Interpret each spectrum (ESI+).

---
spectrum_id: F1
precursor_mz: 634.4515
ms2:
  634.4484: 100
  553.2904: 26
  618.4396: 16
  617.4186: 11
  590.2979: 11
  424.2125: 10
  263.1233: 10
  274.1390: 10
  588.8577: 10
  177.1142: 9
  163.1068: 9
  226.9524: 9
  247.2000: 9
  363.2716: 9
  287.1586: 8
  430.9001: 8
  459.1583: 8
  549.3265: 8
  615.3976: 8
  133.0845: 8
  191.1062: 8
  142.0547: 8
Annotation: Tentative composition C33H64NO10+. Elutes at 6.8 min.

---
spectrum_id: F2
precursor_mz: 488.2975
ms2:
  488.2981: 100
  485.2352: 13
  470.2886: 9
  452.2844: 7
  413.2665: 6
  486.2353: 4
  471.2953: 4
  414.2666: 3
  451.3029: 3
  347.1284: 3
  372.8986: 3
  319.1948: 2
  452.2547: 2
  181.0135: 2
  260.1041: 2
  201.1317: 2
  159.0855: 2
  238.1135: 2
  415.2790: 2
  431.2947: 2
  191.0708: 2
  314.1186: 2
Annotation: Tentative composition C26H43NNaO6+. A better scan would help confirm this. Elutes at 3.3 min.

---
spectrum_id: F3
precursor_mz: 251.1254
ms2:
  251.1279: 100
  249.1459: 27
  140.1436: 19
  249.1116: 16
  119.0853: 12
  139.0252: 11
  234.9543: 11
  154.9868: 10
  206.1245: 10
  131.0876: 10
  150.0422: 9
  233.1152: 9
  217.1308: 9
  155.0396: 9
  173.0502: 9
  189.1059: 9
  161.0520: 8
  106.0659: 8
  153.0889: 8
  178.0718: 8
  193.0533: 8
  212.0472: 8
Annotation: Tentative composition C12H20NaO4+. A better scan would help confirm this. Elutes at 3.1 min.

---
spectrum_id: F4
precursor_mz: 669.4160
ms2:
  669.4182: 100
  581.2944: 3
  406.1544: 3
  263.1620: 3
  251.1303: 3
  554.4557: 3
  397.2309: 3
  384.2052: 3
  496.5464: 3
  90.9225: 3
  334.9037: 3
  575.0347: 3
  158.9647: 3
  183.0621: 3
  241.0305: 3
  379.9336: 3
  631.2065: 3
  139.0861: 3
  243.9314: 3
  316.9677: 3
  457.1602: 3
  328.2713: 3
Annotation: Tentative composition C34H62NaO11+. This ion alone may not settle the call. Elutes at 6.1 min.

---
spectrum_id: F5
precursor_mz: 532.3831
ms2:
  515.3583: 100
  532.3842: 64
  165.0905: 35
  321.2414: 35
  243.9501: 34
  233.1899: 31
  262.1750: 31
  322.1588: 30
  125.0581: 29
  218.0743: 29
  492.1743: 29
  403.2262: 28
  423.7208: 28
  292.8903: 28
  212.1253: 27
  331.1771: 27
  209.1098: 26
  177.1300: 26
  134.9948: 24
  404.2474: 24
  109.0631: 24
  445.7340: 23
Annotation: Tentative composition C28H54NO8+. A better scan would help confirm this. Elutes at 6.2 min.

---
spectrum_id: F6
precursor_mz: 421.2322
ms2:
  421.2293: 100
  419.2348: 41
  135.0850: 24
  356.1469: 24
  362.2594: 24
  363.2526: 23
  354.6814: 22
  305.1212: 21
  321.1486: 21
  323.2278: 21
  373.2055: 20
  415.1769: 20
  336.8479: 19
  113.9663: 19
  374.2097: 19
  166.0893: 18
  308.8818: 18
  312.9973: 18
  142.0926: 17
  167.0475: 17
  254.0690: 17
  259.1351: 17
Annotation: Tentative composition C18H39NaO7P+. A better scan would help confirm this. Some main peaks are unassigned, so the spectrum may be mixed. Elutes at 6.4 min.

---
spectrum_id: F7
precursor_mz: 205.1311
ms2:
  205.1312: 100  # C10H18N2NaO+ precursor
  178.1197: 69  # C9H17NNaO+
  162.9712: 7
  192.1314: 7
  162.0564: 6
  203.1104: 6
  196.1312: 5
  133.0732: 5  # C6H10N2Na+
  161.0546: 5
  131.0900: 5
  148.0642: 5
  155.0669: 5
  194.0369: 5
  158.0753: 5
  100.9413: 5
  133.1099: 5
  137.1098: 4
  179.1227: 4
  139.1003: 4
  140.0456: 4
  144.0043: 4
  154.9702: 4
Annotation: Ion formula C10H18N2NaO+; adduct and structure open. A better scan would help confirm this. Confidence 0.92. Elutes at 3.2 min.

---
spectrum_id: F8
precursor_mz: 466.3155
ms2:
  412.2862: 100  # C26H38NO3+
  430.2954: 75  # C26H40NO4+
  413.2889: 25
  448.3058: 23  # C26H42NO5+
  431.2998: 22
  337.2528: 15  # C24H33O+
  466.3170: 11  # C26H44NO6+ precursor
  338.2581: 6
  449.3088: 6
  414.2930: 5
  319.2423: 4  # C24H31+
  432.3000: 3
  227.1422: 3
  199.1483: 2
  209.1311: 2
  185.1327: 2
  295.2408: 2
  227.1800: 2
Annotation: Likely glycocholic acid, CC(CCC(=O)NCC(=O)O)C1CCC2C3C(O)CC4CC(O)CCC4(C)C3CC(O)C12C (C26H43NO6, [M+H]+). Class: Steroids and steroid derivatives. Confidence 0.71. Elutes at 3.3 min.
Chance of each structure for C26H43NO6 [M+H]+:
0.71 glycocholic acid, CC(CCC(=O)NCC(=O)O)C1CCC2C3C(O)CC4CC(O)CCC4(C)C3CC(O)C12C
0.04 CC(CCC(=O)NCC(=O)O)C1CCC2C3(O)CCC4CC(O)CCC4(C)C3CC(O)C12C
0.25 not listed

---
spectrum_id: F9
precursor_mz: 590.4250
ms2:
  590.4250: 100  # C31H60NO9+ precursor
  573.3983: 62  # C31H57O9+
  574.4039: 27
  509.2853: 25
  400.2159: 20
  410.1193: 20
  588.8290: 18
  497.3321: 17
  407.2143: 16
  411.2365: 15
  171.0634: 15  # C8H11O4+
  226.9601: 15
  335.2627: 15
  337.2537: 15
  394.3683: 15  # C25H48NO2+
  148.0811: 14
  368.2278: 14  # C16H34NO8+
  359.1864: 14
  417.2318: 14
  433.7227: 14
  447.2623: 14  # C22H39O9+
  177.1166: 14
Annotation: Tentative composition C31H60NO9+. Confidence 0.64. Elutes at 6.9 min.

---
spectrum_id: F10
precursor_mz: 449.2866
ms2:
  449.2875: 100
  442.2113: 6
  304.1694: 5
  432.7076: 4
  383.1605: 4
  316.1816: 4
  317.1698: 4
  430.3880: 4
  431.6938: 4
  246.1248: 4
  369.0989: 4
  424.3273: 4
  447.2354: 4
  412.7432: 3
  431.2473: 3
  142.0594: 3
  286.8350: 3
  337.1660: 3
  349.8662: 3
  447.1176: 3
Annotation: Ion formula C24H42NaO6+; adduct and structure open. This ion alone may not settle the call. Elutes at 6.2 min.

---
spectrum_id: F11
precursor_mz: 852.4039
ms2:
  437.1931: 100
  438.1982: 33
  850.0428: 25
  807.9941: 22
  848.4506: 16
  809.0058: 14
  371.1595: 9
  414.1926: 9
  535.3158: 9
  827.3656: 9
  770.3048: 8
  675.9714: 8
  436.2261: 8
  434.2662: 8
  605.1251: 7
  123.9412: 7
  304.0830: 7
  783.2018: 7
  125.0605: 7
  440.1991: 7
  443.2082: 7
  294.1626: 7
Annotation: Tentative composition C48H60NaO12+. What was isolated is the M+1 isotope of that ion. Elutes at 4.4 min.

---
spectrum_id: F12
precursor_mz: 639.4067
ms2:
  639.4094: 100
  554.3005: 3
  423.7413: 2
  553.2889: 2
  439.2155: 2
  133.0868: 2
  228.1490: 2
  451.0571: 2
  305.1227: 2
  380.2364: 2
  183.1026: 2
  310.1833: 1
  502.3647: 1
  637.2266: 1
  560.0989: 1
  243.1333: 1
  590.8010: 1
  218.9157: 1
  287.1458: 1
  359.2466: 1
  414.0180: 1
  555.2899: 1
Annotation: Tentative composition C33H60NaO10+. This ion alone may not settle the call. Elutes at 6.8 min.

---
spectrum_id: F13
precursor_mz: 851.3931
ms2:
  437.1928: 100
  438.1956: 25
  807.9981: 9
  808.9990: 6
  439.2118: 6
  847.4808: 5
  367.1594: 5
  435.2996: 5
  269.9897: 5
  299.9082: 5
  807.3362: 5  # C45H52NaO12+
  638.4084: 4
  716.2837: 4
  240.9165: 4
  317.8972: 4
  425.8338: 4
  775.9884: 4
  647.7965: 4
  787.2509: 4
  205.1171: 4
  667.7808: 4
  753.6906: 4
Annotation: Tentative composition C48H60NaO12+. Confidence 0.79. Elutes at 4.4 min.

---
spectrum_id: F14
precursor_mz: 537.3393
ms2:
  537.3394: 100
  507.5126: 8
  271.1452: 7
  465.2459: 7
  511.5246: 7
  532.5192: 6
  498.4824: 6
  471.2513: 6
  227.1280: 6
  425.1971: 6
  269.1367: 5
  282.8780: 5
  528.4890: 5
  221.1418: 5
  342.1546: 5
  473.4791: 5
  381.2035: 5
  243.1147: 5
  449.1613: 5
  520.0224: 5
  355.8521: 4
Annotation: Tentative composition C28H50NaO8+. This ion alone may not settle the call. Elutes at 6.2 min.

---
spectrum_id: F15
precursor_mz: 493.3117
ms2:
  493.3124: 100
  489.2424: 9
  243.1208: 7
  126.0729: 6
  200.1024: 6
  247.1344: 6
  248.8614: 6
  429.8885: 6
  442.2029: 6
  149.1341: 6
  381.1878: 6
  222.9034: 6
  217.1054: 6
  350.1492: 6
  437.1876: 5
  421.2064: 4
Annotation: Tentative composition C26H46NaO7+. This ion alone may not settle the call. Elutes at 6.2 min.

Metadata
Source: Cyanobacteria
Mass spectrometer: maXis
Preparation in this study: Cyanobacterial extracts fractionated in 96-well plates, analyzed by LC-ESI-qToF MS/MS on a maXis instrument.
Sample: method: LC-ESI-qToF MS/MS, maXis
Study: Cyanobacteria
